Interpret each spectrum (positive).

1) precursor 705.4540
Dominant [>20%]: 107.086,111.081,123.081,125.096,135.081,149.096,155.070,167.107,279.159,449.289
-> Tentative composition C40H65O10+. RT 12.1 min.
Annotated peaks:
  449.289 C26H41O6+
  279.159 C16H23O4+
  167.107 C10H15O2+
  155.070 C8H11O3+
  149.096 C10H13O+
  135.081 C9H11O+
  125.096 C8H13O+
  123.081 C8H11O+
  111.081 C7H11O+
  107.086 C8H11+

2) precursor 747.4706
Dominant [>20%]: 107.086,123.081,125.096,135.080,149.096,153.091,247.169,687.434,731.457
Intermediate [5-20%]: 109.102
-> Small ions: 149.096 C10H13O+, 135.080 C9H11O+, 125.096 C8H13O+, 123.081 C8H11O+, 109.102 C8H13+, 107.086 C8H11+. No formula scored well. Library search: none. RT 12.1 min.

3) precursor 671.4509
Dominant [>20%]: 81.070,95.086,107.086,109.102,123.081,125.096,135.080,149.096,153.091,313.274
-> Tentative formulas, best first: C40H63O8+ (96% of fragment height). If right, neutral C40H62O8, [M+H]+. If C40H63O8+: fragments: 313.274 C19H37O3+, 153.091 C9H13O2+, 149.096 C10H13O+, 135.080 C9H11O+, 125.096 C8H13O+, 123.081 C8H11O+, 109.102 C8H13+, 107.086 C8H11+, 95.086 C7H11+, 81.070 C6H9+. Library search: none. RT 12.2 min.

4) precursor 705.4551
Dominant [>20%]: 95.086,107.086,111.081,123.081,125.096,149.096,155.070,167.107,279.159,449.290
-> Tentative composition C40H65O10+. RT 12.2 min.
Annotated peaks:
  449.290 C26H41O6+
  279.159 C16H23O4+
  167.107 C10H15O2+
  155.070 C8H11O3+
  149.096 C10H13O+
  125.096 C8H13O+
  123.081 C8H11O+
  111.081 C7H11O+
  107.086 C8H11+
  95.086 C7H11+

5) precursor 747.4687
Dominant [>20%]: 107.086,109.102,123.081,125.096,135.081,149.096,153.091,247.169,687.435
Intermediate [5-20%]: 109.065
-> Small ions: 149.096 C10H13O+, 135.081 C9H11O+, 125.096 C8H13O+, 123.081 C8H11O+, 109.102 C8H13+, 109.065 C7H9O+, 107.086 C8H11+. Tentative formulas, best first: C42H67O11+ (80% of fragment height). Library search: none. RT 12.2 min.

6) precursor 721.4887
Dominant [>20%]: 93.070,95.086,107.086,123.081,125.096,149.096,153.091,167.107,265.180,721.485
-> Tentative formulas, best first: C41H69O10+ (100% of fragment height). If right, neutral C41H68O10, [M+H]+. If C41H69O10+: peaks explained: 265.180 C16H25O3+, 167.107 C10H15O2+, 153.091 C9H13O2+, 149.096 C10H13O+, 125.096 C8H13O+, 123.081 C8H11O+, 107.086 C8H11+, 95.086 C7H11+, 93.070 C7H9+. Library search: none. RT 12.2 min.

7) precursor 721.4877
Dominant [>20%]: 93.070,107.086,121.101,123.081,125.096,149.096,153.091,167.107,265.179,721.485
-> Tentative formulas, best first: C41H69O10+ (97% of fragment height). If right, neutral C41H68O10, [M+H]+. If C41H69O10+: fragment formulas: 265.179 C16H25O3+, 167.107 C10H15O2+, 153.091 C9H13O2+, 149.096 C10H13O+, 125.096 C8H13O+, 123.081 C8H11O+, 121.101 C9H13+, 107.086 C8H11+, 93.070 C7H9+. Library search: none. RT 12.2 min.

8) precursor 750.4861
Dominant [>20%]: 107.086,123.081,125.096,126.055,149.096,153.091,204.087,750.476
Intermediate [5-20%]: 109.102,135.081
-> Small ions: 149.096 C10H13O+, 135.081 C9H11O+, 126.055 C6H8NO2+, 125.096 C8H13O+, 123.081 C8H11O+, 109.102 C8H13+, 107.086 C8H11+. No formula scored well. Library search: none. RT 12.2 min.

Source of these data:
Mass spectrometer: Q Exactive
Preparation in this study: Agar plate cultures extracted with ethyl acetate, dried, redissolved in methanol; Vanquish UHPLC, C18 column, water/acetonitrile with formic acid gradient, Q Exactive Orbitrap, mixed polarity mode.
Medium: modified maltose-yeast extract-malt extract agar
Run type: medium control
Data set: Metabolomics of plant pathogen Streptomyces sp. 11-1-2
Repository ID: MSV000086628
